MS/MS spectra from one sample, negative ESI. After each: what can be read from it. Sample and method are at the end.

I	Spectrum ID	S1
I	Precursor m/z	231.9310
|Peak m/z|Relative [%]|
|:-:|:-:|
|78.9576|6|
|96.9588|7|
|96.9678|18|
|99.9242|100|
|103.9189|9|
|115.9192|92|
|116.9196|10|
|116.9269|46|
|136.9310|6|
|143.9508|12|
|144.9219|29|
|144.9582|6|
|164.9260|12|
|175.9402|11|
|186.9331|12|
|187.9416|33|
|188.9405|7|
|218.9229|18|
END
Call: Reads as inorganic or metal-containing ion. Estimated probability 0.80. RT = 32.7 min Energy setting: 30.

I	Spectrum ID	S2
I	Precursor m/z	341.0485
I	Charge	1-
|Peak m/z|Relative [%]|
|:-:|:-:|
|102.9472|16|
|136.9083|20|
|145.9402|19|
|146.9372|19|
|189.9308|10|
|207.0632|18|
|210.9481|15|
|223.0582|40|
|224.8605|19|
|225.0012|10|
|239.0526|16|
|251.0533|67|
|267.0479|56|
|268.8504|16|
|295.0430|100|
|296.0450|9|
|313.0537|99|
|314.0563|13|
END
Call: Ranked ion formulas (unconfirmed): C10H17N2O7S2-, score 0.38. Neutral losses: CO to 313.0537, CH2O2 to 295.0430, C2H2O3 to 267.0479. RT = 32.8 min Energy setting: 30.

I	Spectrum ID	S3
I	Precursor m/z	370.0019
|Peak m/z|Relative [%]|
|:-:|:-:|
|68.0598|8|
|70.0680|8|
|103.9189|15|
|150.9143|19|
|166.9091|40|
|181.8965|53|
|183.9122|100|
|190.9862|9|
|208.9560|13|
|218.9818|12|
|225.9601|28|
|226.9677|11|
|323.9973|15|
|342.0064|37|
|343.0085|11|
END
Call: Reads as inorganic or metal-containing ion. Estimated probability 0.80. RT = 32.8 min Energy setting: 30.

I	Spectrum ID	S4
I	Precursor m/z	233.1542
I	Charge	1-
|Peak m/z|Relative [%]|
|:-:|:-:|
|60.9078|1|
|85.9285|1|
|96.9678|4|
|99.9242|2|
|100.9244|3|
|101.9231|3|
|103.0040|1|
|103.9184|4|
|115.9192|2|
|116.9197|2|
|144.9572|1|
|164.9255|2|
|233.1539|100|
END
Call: Reads as inorganic or metal-containing ion. Estimated probability 0.80. RT = 32.9 min Energy setting: 30.

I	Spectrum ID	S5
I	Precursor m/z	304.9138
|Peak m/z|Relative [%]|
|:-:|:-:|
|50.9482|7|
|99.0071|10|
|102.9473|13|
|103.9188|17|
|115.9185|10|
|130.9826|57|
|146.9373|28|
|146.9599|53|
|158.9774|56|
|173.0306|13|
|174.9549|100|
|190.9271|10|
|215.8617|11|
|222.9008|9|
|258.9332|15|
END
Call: Reads as inorganic or metal-containing ion. Estimated probability 0.80. RT = 33.0 min Energy setting: 30.

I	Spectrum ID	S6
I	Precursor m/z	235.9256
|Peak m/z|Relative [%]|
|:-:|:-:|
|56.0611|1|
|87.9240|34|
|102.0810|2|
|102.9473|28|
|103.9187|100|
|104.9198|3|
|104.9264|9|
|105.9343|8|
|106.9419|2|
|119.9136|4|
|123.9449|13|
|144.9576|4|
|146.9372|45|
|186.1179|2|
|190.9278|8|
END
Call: Reads as inorganic or metal-containing ion. Estimated probability 0.80. RT = 33.0 min Energy setting: 30.

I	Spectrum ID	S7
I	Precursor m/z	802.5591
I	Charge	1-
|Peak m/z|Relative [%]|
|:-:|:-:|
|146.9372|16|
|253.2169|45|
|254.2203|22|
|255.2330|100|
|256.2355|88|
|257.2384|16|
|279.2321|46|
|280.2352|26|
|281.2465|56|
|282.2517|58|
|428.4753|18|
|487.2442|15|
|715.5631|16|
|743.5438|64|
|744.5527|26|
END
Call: Tentative composition C43H81NO10P-. RT = 33.1 min Energy setting: 30.

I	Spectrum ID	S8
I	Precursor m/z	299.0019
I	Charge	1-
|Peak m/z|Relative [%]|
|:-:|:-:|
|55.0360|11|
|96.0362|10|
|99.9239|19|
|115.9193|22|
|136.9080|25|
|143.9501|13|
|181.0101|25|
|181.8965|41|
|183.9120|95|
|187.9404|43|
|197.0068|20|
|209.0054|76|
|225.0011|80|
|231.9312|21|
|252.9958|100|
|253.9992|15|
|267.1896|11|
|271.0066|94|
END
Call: Neutral losses: CO to 271.0066, C2H2O3 to 225.0011. RT = 33.1 min Energy setting: 30.

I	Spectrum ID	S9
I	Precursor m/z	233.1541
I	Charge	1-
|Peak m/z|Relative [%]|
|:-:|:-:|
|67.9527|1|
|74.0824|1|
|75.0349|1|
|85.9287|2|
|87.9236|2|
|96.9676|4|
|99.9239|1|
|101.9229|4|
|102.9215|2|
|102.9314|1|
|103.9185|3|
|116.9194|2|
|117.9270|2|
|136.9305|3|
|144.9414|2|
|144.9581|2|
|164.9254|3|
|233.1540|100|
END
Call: Reads as inorganic or metal-containing ion. Estimated probability 0.80. RT = 33.2 min Energy setting: 30.

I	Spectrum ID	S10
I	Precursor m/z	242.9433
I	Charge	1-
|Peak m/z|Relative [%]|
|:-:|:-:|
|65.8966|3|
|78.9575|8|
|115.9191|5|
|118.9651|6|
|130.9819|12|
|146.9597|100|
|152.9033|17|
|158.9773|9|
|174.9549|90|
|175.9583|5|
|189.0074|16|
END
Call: Reads as inorganic or metal-containing ion. This scan alone may not settle the call. Estimated probability 0.78. RT = 33.2 min Energy setting: 30.

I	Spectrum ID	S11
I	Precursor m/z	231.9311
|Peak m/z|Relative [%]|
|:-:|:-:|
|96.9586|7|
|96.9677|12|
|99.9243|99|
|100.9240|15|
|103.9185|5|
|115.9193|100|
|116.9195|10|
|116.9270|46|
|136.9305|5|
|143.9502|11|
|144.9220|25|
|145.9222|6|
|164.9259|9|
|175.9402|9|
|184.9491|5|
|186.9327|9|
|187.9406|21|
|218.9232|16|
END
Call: Reads as inorganic or metal-containing ion. Estimated probability 0.80. RT = 33.2 min Energy setting: 30.

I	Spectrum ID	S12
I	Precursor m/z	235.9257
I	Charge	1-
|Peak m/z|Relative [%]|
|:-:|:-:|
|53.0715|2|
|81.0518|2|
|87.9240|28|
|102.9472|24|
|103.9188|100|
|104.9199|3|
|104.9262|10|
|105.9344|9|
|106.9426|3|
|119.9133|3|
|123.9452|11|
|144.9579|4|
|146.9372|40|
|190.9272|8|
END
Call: Reads as inorganic or metal-containing ion. Estimated probability 0.80. RT = 33.3 min Energy setting: 30.

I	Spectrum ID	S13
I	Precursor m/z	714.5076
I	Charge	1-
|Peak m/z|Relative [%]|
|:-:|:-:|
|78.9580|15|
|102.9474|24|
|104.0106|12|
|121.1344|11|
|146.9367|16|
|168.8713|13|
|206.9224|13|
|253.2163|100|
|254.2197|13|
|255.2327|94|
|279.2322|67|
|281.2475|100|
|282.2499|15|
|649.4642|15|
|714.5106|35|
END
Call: Composition C39H73NO8P-; not identified further. This scan alone may not settle the call. RT = 33.3 min Energy setting: 30.

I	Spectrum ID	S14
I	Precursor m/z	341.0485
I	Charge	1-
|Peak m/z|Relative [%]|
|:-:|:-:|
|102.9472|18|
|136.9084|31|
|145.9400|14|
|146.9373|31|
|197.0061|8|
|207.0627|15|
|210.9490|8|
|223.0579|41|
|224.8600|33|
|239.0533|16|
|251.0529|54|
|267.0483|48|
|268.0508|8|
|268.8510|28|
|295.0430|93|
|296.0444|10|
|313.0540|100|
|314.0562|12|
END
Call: Ranked ion formulas (unconfirmed): C10H17N2O7S2-, score 0.29. Neutral losses: CO to 313.0540, CH2O2 to 295.0430, C2H2O3 to 267.0483. RT = 33.3 min Energy setting: 30.

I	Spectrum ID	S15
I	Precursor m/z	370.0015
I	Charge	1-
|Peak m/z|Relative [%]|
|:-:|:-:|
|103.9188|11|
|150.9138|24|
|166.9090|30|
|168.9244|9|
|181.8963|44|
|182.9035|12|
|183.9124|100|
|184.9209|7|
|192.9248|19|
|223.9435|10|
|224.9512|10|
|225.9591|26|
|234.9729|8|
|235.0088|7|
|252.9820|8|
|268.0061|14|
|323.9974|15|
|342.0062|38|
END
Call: Reads as inorganic or metal-containing ion. Estimated probability 0.80. RT = 33.5 min Energy setting: 30.

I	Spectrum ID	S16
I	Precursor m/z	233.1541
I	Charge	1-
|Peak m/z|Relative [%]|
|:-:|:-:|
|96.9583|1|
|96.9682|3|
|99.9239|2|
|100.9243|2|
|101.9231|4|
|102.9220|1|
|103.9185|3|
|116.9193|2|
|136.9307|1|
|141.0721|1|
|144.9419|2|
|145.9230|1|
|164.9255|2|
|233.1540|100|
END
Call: Reads as inorganic or metal-containing ion. Estimated probability 0.80. RT = 33.5 min Energy setting: 30.

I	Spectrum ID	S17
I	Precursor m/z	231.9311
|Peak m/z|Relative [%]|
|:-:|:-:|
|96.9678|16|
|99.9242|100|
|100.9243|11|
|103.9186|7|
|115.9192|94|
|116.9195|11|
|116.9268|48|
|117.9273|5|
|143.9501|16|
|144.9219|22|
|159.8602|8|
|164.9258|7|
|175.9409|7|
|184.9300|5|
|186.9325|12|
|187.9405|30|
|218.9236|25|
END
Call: Reads as inorganic or metal-containing ion. Estimated probability 0.80. RT = 33.5 min Energy setting: 30.

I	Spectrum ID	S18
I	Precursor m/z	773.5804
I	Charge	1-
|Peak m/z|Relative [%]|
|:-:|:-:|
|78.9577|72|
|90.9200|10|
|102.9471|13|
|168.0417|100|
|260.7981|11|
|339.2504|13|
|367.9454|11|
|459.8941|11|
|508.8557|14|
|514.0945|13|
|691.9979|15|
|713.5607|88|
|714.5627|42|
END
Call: Neutral losses: C2H4O2 to 713.5607. RT = 33.5 min Energy setting: 30.

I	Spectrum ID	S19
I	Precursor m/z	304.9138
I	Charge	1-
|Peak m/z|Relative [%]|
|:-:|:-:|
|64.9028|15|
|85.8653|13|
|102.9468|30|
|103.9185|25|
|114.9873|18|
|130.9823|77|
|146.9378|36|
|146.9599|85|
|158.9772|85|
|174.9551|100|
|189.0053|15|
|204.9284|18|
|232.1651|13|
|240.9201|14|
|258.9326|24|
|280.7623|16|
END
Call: Reads as inorganic or metal-containing ion. Estimated probability 0.80. RT = 33.5 min Energy setting: 30.

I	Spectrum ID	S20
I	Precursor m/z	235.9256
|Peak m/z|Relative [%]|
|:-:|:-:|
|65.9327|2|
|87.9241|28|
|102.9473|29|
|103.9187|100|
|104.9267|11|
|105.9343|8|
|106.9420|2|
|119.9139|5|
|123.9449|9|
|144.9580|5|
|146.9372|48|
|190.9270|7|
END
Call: Reads as inorganic or metal-containing ion. Estimated probability 0.80. RT = 33.6 min Energy setting: 30.

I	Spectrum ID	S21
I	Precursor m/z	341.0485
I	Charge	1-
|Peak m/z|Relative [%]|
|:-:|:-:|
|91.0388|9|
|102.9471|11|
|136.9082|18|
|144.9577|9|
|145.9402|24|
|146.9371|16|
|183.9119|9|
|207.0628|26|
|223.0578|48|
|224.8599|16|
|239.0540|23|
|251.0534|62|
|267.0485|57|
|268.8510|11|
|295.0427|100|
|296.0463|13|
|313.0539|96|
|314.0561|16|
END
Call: Neutral losses: CO to 313.0539, CH2O2 to 295.0427, C2H2O3 to 267.0485. RT = 33.6 min Energy setting: 30.

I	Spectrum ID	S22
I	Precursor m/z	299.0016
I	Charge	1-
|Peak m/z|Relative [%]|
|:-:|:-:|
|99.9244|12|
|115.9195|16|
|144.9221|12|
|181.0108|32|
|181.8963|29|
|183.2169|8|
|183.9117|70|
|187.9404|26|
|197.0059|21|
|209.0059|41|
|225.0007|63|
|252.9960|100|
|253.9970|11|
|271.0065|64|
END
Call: Neutral losses: CO to 271.0065, CH2O2 to 252.9960, C2H2O3 to 225.0007. RT = 33.7 min Energy setting: 30.

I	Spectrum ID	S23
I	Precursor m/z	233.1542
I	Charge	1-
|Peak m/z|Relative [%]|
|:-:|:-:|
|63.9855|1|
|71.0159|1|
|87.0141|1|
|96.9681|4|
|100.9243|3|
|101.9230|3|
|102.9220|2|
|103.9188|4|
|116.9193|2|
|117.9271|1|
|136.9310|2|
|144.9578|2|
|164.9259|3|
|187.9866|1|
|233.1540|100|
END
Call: Reads as inorganic or metal-containing ion. Estimated probability 0.80. RT = 33.8 min Energy setting: 30.

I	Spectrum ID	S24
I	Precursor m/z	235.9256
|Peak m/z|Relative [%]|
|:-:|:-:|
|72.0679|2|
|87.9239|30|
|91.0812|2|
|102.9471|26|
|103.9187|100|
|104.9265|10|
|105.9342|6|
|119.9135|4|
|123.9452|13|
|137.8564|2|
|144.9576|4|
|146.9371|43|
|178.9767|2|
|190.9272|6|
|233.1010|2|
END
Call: Reads as inorganic or metal-containing ion. Estimated probability 0.80. RT = 33.8 min Energy setting: 30.

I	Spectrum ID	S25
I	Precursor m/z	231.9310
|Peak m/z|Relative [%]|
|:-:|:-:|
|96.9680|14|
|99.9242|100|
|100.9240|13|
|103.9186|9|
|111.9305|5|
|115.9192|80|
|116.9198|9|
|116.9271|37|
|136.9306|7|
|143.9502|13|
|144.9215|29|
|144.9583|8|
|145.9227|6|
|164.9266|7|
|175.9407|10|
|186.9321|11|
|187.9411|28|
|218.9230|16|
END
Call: Reads as inorganic or metal-containing ion. Estimated probability 0.80. RT = 33.8 min Energy setting: 30.

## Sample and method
Source given for the study: Reticulitermes speratus
Acquired on: Q Exactive
Sample metadata: organism: Reticulitermes speratus; isolate: SQMC_MT548; sex: female
